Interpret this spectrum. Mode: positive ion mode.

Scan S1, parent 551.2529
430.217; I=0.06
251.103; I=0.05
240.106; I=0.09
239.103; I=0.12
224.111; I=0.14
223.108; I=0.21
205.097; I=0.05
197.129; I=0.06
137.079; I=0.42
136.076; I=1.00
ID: Ion formula probably C25H36N5O9+. What was isolated is the M+1 isotope of that ion. Estimated probability 0.70. It comes off at 2.1 min.

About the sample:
Organism: Homo sapiens
MS platform: Q Exactive
Method: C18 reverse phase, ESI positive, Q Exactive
Clinical group: no disease reported
Material: tooth powder
Extract: methanol-water (1:1)
Data set: phase2 1000 teeth
